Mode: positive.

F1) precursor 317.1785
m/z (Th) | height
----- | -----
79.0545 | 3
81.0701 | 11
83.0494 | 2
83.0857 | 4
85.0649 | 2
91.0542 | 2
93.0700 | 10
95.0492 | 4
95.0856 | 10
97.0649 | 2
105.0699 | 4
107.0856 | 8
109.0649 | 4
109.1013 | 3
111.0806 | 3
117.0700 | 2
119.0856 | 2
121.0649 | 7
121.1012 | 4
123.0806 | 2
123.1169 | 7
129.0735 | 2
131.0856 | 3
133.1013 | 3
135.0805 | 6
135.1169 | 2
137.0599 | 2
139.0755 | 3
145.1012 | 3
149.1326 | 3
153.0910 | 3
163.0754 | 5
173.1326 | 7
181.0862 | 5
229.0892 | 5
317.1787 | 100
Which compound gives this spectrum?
Tentative formulas, best first: C16H29O4S+ (score 0.31, explains 100%). Low-mass fragments fit 173.1326 C13H17+, 149.1326 C11H17+, 145.1012 C11H13+, 139.0755 C8H11O2+, 135.1169 C10H15+, 133.1013 C10H13+, 131.0856 C10H11+, 123.1169 C9H15+, 123.0806 C8H11O+, 121.1012 C9H13+, 119.0856 C9H11+, 117.0700 C9H9+, 111.0806 C7H11O+, 109.1013 C8H13+, 109.0649 C7H9O+, 107.0856 C8H11+, 105.0699 C8H9+, 97.0649 C6H9O+, 95.0856 C7H11+, 95.0492 C6H7O+, 93.0700 C7H9+, 91.0542 C7H7+, 85.0649 C5H9O+, 83.0857 C6H11+, 83.0494 C5H7O+, 81.0701 C6H9+, 79.0545 C6H7+. Commonly read as 91.0542 (benzyl or tropylium), though other structures fit. RT 4.4 min.

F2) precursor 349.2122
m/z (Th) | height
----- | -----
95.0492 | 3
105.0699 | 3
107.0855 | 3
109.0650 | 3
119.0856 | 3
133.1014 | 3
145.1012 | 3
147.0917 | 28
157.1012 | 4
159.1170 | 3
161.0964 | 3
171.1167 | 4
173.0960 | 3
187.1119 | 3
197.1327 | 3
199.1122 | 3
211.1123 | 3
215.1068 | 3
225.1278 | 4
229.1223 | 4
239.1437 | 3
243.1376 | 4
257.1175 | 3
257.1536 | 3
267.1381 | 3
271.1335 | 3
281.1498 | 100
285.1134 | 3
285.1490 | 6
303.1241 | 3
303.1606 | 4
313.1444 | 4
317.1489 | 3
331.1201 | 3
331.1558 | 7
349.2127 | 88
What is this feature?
Ion formula probably C19H29N2O4+. (p = 0.58). RT 5.2 min.
Assigned peaks: m/z 147.0917 C9H11N2+ | m/z 157.1012 C12H13+ | m/z 281.1498 C14H21N2O4+ | m/z 285.1490 C18H21O3+ | m/z 349.2127 C19H29N2O4+ (precursor)

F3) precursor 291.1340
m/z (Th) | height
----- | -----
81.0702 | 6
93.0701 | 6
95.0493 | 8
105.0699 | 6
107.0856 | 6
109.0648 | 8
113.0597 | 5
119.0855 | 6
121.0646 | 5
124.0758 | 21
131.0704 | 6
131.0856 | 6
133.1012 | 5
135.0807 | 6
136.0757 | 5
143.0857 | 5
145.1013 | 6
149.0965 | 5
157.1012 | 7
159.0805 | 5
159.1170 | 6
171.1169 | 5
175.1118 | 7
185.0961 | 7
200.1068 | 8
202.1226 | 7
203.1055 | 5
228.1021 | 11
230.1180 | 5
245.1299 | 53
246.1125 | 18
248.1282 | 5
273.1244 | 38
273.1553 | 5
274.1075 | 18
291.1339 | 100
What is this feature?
Ion formula C15H19N2O4+; adduct and structure open. (p = 1.00). RT 4.1 min.
Assigned peaks: m/z 81.0702 C6H9+ | m/z 93.0701 C7H9+ | m/z 95.0493 C6H7O+ | m/z 105.0699 C8H9+ | m/z 107.0856 C8H11+ | m/z 109.0648 C7H9O+ | m/z 113.0597 C6H9O2+ | m/z 119.0855 C9H11+ | m/z 121.0646 C8H9O+ | m/z 124.0758 C7H10NO+ | m/z 131.0704 C6H11O3+ | m/z 131.0856 C10H11+ | m/z 133.1012 C10H13+ | m/z 135.0807 C9H11O+ | m/z 136.0757 C8H10NO+ | m/z 143.0857 C11H11+ | m/z 145.1013 C11H13+ | m/z 149.0965 C10H13O+ | m/z 157.1012 C12H13+ | m/z 159.0805 C11H11O+ | m/z 159.1170 C12H15+ | m/z 171.1169 C13H15+ | m/z 175.1118 C12H15O+ | m/z 185.0961 C13H13O+ | m/z 200.1068 C13H14NO+ | m/z 202.1226 C13H16NO+ | m/z 228.1021 C14H14NO2+ | m/z 230.1180 C14H16NO2+ | m/z 246.1125 C14H16NO3+ | m/z 248.1282 C14H18NO3+ | m/z 273.1244 C15H17N2O3+ | m/z 274.1075 C15H16NO4+ | m/z 291.1339 C15H19N2O4+ (precursor)

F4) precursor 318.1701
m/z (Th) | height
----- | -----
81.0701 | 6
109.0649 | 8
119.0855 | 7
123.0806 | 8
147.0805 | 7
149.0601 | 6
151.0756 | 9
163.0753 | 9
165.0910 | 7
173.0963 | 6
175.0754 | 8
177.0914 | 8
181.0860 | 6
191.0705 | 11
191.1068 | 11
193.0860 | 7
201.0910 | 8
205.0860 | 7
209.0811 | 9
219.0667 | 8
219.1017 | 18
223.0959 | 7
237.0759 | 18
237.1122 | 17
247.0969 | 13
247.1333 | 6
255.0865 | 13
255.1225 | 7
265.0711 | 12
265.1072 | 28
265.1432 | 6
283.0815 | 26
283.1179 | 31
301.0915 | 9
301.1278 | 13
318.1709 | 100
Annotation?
Low-mass fragments fit 151.0756 C9H11O2+, 123.0806 C8H11O+, 119.0855 C9H11+, 109.0649 C7H9O+, 81.0701 C6H9+. RT 3.2 min.

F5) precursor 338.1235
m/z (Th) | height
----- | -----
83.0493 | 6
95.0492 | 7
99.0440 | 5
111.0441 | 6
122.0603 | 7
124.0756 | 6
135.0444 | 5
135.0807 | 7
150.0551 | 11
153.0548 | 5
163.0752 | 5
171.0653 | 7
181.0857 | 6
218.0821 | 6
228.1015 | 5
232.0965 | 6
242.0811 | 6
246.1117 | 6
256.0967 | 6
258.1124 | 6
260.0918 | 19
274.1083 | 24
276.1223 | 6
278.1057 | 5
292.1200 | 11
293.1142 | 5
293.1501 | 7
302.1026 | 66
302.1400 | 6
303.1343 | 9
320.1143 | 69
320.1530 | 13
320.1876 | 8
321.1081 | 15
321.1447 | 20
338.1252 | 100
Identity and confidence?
Likely formula C16H19NO7 ([M+H]+, ion C16H20NO7+). RT 2.6 min.

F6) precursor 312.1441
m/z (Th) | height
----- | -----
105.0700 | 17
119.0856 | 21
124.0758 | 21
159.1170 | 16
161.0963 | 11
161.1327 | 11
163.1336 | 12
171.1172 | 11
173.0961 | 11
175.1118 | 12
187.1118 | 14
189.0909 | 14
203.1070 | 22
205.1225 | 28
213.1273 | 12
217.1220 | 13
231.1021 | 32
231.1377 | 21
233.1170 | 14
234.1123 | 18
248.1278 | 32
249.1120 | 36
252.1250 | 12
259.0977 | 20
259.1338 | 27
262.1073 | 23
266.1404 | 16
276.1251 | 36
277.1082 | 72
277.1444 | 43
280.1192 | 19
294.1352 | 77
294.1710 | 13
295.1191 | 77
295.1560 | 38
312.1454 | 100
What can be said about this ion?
Likely formula C15H21NO6 ([M+H]+, ion C15H22NO6+). (p = 0.72). RT 4.6 min.
Assigned peaks: m/z 105.0700 C8H9+ | m/z 119.0856 C9H11+ | m/z 124.0758 C7H10NO+ | m/z 159.1170 C12H15+ | m/z 161.0963 C11H13O+ | m/z 161.1327 C12H17+ | m/z 171.1172 C13H15+ | m/z 173.0961 C12H13O+ | m/z 175.1118 C12H15O+ | m/z 187.1118 C13H15O+ | m/z 189.0909 C12H13O2+ | m/z 203.1070 C13H15O2+ | m/z 205.1225 C13H17O2+ | m/z 217.1220 C14H17O2+ | m/z 231.1021 C14H15O3+ | m/z 233.1170 C14H17O3+ | m/z 234.1123 C13H16NO3+ | m/z 248.1278 C14H18NO3+ | m/z 249.1120 C14H17O4+ | m/z 262.1073 C14H16NO4+ | m/z 277.1082 C15H17O5+ | m/z 312.1454 C15H22NO6+ (precursor)

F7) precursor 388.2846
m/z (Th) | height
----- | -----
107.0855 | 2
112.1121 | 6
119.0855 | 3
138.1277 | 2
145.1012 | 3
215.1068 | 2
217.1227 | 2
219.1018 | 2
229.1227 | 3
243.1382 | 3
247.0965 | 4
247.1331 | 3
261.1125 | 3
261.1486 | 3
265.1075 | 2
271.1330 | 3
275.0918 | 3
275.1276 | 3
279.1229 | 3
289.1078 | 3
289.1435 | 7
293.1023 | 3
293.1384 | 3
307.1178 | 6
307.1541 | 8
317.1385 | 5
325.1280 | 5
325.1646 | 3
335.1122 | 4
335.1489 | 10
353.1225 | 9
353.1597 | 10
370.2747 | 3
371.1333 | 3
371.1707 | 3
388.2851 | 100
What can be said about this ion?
Precursor loses H2O to 370.2747. Low-mass fragments fit 145.1012 C11H13+, 138.1277 C9H16N+, 119.0855 C9H11+, 112.1121 C7H14N+, 107.0855 C8H11+. RT 5.2 min.

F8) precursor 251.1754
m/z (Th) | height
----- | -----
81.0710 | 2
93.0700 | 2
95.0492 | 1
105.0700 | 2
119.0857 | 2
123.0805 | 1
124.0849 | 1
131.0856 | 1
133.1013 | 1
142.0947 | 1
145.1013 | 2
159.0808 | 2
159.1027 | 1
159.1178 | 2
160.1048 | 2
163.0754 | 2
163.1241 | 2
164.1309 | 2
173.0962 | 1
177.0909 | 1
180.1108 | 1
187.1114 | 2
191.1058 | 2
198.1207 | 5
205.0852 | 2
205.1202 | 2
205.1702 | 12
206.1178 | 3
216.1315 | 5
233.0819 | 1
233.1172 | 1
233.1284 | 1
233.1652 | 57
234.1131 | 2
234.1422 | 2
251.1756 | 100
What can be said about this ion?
Likely formula C14H22N2O2 ([M+H]+, ion C14H23N2O2+). (p = 0.72). RT 4.0 min.
Assigned peaks: m/z 205.1702 C13H21N2+ | m/z 206.1178 C12H16NO2+ | m/z 233.1652 C14H21N2O+ | m/z 251.1756 C14H23N2O2+ (precursor)

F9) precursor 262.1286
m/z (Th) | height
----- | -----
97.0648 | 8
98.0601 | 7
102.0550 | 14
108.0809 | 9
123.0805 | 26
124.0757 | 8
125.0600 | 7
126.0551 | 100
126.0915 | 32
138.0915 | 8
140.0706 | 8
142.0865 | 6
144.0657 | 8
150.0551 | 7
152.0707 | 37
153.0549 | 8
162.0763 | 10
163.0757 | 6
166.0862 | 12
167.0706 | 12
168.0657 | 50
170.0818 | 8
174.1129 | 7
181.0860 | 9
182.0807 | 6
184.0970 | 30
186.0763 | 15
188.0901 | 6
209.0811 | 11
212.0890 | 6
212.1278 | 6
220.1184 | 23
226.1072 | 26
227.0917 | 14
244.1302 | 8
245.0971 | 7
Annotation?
Likely formula C11H19NO6 ([M+H]+, ion C11H20NO6+). (p = 0.86). RT 2.2 min.
Assigned peaks: m/z 97.0648 C6H9O+ | m/z 98.0601 C5H8NO+ | m/z 102.0550 C4H8NO2+ | m/z 108.0809 C7H10N+ | m/z 123.0805 C8H11O+ | m/z 124.0757 C7H10NO+ | m/z 125.0600 C7H9O2+ | m/z 126.0551 C6H8NO2+ | m/z 126.0915 C7H12NO+ | m/z 138.0915 C8H12NO+ | m/z 140.0706 C7H10NO2+ | m/z 142.0865 C7H12NO2+ | m/z 144.0657 C6H10NO3+ | m/z 150.0551 C8H8NO2+ | m/z 152.0707 C8H10NO2+ | m/z 153.0549 C8H9O3+ | m/z 162.0763 C6H12NO4+ | m/z 163.0757 C10H11O2+ | m/z 166.0862 C9H12NO2+ | m/z 167.0706 C9H11O3+ | m/z 168.0657 C8H10NO3+ | m/z 170.0818 C8H12NO3+ | m/z 174.1129 C8H16NO3+ | m/z 181.0860 C10H13O3+ | m/z 182.0807 C9H12NO3+ | m/z 184.0970 C9H14NO3+ | m/z 186.0763 C8H12NO4+ | m/z 209.0811 C11H13O4+ | m/z 220.1184 C9H18NO5+ | m/z 226.1072 C11H16NO4+ | m/z 227.0917 C11H15O5+

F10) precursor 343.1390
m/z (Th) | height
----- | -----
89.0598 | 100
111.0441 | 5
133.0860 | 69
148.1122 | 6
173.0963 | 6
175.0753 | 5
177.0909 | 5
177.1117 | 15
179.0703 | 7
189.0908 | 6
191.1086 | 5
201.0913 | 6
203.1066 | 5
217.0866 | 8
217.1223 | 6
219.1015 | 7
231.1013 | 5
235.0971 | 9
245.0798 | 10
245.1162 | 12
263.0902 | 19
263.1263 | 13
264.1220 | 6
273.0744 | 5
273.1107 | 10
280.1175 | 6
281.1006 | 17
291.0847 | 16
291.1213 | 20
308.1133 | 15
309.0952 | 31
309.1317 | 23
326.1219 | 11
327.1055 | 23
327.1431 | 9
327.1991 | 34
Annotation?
Ion formula probably C16H23O8+. This ion alone may not settle the call. RT 3.1 min.

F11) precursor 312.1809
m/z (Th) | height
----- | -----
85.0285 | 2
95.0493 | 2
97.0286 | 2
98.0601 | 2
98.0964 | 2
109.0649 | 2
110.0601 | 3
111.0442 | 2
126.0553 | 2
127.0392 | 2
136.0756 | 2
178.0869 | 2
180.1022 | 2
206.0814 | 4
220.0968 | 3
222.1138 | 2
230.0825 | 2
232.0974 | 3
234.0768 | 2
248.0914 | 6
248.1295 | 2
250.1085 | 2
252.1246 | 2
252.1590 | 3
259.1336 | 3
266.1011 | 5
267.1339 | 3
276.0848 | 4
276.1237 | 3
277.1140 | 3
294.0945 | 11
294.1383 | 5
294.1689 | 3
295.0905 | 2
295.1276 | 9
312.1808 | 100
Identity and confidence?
Ion formula C16H26NO5+; adduct and structure open. This ion alone may not settle the call. RT 1.7 min.

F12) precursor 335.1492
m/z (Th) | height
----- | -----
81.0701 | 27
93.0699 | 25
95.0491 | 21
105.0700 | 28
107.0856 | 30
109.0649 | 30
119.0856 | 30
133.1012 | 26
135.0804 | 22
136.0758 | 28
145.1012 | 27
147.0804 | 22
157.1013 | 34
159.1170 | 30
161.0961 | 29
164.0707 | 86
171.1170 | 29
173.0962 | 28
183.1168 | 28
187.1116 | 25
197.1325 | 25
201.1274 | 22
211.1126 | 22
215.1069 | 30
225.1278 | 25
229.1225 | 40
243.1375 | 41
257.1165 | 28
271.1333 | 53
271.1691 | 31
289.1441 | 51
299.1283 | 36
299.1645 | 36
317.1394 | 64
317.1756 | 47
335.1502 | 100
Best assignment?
Likely formula C18H22O6 ([M+H]+, ion C18H23O6+). (p = 0.73). RT 5.8 min.
Assigned peaks: m/z 81.0701 C6H9+ | m/z 93.0699 C7H9+ | m/z 95.0491 C6H7O+ | m/z 105.0700 C8H9+ | m/z 107.0856 C8H11+ | m/z 109.0649 C7H9O+ | m/z 119.0856 C9H11+ | m/z 133.1012 C10H13+ | m/z 135.0804 C9H11O+ | m/z 145.1012 C11H13+ | m/z 147.0804 C10H11O+ | m/z 157.1013 C12H13+ | m/z 159.1170 C12H15+ | m/z 161.0961 C11H13O+ | m/z 171.1170 C13H15+ | m/z 173.0962 C12H13O+ | m/z 183.1168 C14H15+ | m/z 187.1116 C13H15O+ | m/z 197.1325 C15H17+ | m/z 201.1274 C14H17O+ | m/z 211.1126 C15H15O+ | m/z 215.1069 C14H15O2+ | m/z 225.1278 C16H17O+ | m/z 229.1225 C15H17O2+ | m/z 243.1375 C16H19O2+ | m/z 257.1165 C16H17O3+ | m/z 271.1333 C17H19O3+ | m/z 289.1441 C17H21O4+ | m/z 299.1283 C18H19O4+ | m/z 317.1394 C18H21O5+ | m/z 335.1502 C18H23O6+ (precursor)

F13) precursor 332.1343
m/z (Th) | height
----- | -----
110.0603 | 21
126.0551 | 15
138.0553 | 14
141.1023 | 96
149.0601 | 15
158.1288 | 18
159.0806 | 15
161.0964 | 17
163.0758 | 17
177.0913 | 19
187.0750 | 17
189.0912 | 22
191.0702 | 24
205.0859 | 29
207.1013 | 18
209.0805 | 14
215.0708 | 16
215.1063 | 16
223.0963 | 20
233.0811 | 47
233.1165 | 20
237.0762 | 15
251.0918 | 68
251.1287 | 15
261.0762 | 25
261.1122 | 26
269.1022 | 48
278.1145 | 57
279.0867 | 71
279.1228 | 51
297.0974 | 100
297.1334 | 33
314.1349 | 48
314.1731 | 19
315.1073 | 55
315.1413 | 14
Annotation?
Ion formula probably C14H22NO8+. (p = 0.78). RT 2.3 min.
Assigned peaks: m/z 149.0601 C9H9O2+ | m/z 159.0806 C11H11O+ | m/z 161.0964 C11H13O+ | m/z 163.0758 C10H11O2+ | m/z 177.0913 C11H13O2+ | m/z 187.0750 C12H11O2+ | m/z 189.0912 C12H13O2+ | m/z 191.0702 C11H11O3+ | m/z 205.0859 C12H13O3+ | m/z 207.1013 C12H15O3+ | m/z 209.0805 C11H13O4+ | m/z 215.0708 C13H11O3+ | m/z 223.0963 C12H15O4+ | m/z 233.0811 C13H13O4+ | m/z 237.0762 C12H13O5+ | m/z 251.0918 C13H15O5+ | m/z 261.0762 C14H13O5+ | m/z 269.1022 C13H17O6+ | m/z 279.0867 C14H15O6+ | m/z 297.0974 C14H17O7+ | m/z 315.1073 C14H19O8+

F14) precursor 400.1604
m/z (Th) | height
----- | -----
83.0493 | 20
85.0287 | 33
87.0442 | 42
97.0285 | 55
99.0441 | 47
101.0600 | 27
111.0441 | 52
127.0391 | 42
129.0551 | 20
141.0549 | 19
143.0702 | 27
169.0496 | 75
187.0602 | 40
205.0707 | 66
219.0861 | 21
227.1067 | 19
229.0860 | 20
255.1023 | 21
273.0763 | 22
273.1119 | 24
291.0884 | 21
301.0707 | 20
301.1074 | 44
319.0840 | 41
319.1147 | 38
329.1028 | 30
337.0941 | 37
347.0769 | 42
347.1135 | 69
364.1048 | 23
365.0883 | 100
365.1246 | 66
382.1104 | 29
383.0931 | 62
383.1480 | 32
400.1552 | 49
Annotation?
Likely formula C18H22O9 ([M+NH4]+, ion C18H26NO9+). (p = 0.95). RT 1.1 min.
Assigned peaks: m/z 83.0493 C5H7O+ | m/z 85.0287 C4H5O2+ | m/z 87.0442 C4H7O2+ | m/z 97.0285 C5H5O2+ | m/z 99.0441 C5H7O2+ | m/z 101.0600 C5H9O2+ | m/z 111.0441 C6H7O2+ | m/z 127.0391 C6H7O3+ | m/z 129.0551 C6H9O3+ | m/z 141.0549 C7H9O3+ | m/z 143.0702 C7H11O3+ | m/z 169.0496 C8H9O4+ | m/z 187.0602 C8H11O5+ | m/z 205.0707 C8H13O6+ | m/z 219.0861 C9H15O6+ | m/z 227.1067 C15H15O2+ | m/z 255.1023 C16H15O3+ | m/z 273.0763 C15H13O5+ | m/z 273.1119 C16H17O4+ | m/z 301.0707 C16H13O6+ | m/z 301.1074 C17H17O5+ | m/z 329.1028 C18H17O6+ | m/z 347.1135 C18H19O7+

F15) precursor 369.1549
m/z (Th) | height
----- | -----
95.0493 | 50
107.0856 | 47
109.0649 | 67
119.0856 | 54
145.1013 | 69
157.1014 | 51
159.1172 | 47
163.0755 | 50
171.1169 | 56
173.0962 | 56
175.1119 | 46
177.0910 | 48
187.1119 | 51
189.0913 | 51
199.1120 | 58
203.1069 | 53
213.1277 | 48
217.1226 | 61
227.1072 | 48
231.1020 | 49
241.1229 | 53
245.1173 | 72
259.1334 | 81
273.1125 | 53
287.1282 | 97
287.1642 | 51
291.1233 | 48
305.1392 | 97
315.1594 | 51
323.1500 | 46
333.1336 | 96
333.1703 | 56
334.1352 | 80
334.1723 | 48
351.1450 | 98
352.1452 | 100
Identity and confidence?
Likely formula C18H24O8 ([M+H]+, ion C18H25O8+). (p = 0.95). RT 5.2 min.
Assigned peaks: m/z 95.0493 C6H7O+ | m/z 107.0856 C8H11+ | m/z 109.0649 C7H9O+ | m/z 119.0856 C9H11+ | m/z 145.1013 C11H13+ | m/z 157.1014 C12H13+ | m/z 159.1172 C12H15+ | m/z 163.0755 C10H11O2+ | m/z 171.1169 C13H15+ | m/z 173.0962 C12H13O+ | m/z 175.1119 C12H15O+ | m/z 177.0910 C11H13O2+ | m/z 187.1119 C13H15O+ | m/z 189.0913 C12H13O2+ | m/z 199.1120 C14H15O+ | m/z 203.1069 C13H15O2+ | m/z 213.1277 C15H17O+ | m/z 217.1226 C14H17O2+ | m/z 227.1072 C15H15O2+ | m/z 231.1020 C14H15O3+ | m/z 241.1229 C16H17O2+ | m/z 245.1173 C15H17O3+ | m/z 259.1334 C16H19O3+ | m/z 273.1125 C16H17O4+ | m/z 287.1282 C17H19O4+ | m/z 291.1233 C16H19O5+ | m/z 305.1392 C17H21O5+ | m/z 323.1500 C17H23O6+ | m/z 333.1336 C18H21O6+ | m/z 351.1450 C18H23O7+

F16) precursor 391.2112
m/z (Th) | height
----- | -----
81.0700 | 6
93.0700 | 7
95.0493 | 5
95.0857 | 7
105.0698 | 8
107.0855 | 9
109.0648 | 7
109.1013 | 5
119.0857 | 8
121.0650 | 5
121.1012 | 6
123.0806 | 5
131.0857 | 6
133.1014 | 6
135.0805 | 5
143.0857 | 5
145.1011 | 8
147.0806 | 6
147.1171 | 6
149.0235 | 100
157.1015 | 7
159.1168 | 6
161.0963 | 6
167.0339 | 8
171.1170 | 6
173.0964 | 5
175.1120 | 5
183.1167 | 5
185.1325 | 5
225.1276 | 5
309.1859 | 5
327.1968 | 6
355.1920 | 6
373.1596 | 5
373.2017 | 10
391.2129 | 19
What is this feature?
Ion formula C22H31O6+; adduct and structure open. A better scan would help confirm this. (p = 0.95). RT 8.0 min.
Assigned peaks: m/z 81.0700 C6H9+ | m/z 93.0700 C7H9+ | m/z 95.0493 C6H7O+ | m/z 95.0857 C7H11+ | m/z 105.0698 C8H9+ | m/z 107.0855 C8H11+ | m/z 109.0648 C7H9O+ | m/z 109.1013 C8H13+ | m/z 119.0857 C9H11+ | m/z 121.0650 C8H9O+ | m/z 121.1012 C9H13+ | m/z 123.0806 C8H11O+ | m/z 131.0857 C10H11+ | m/z 133.1014 C10H13+ | m/z 135.0805 C9H11O+ | m/z 143.0857 C11H11+ | m/z 145.1011 C11H13+ | m/z 147.0806 C10H11O+ | m/z 147.1171 C11H15+ | m/z 149.0235 C8H5O3+ | m/z 157.1015 C12H13+ | m/z 159.1168 C12H15+ | m/z 161.0963 C11H13O+ | m/z 167.0339 C8H7O4+ | m/z 171.1170 C13H15+ | m/z 173.0964 C12H13O+ | m/z 175.1120 C12H15O+ | m/z 183.1167 C14H15+ | m/z 185.1325 C14H17+ | m/z 225.1276 C16H17O+ | m/z 309.1859 C21H25O2+ | m/z 373.2017 C22H29O5+ | m/z 391.2129 C22H31O6+ (precursor)

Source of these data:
Source given for the study: environmental samples
MS platform: Q Exactive
Study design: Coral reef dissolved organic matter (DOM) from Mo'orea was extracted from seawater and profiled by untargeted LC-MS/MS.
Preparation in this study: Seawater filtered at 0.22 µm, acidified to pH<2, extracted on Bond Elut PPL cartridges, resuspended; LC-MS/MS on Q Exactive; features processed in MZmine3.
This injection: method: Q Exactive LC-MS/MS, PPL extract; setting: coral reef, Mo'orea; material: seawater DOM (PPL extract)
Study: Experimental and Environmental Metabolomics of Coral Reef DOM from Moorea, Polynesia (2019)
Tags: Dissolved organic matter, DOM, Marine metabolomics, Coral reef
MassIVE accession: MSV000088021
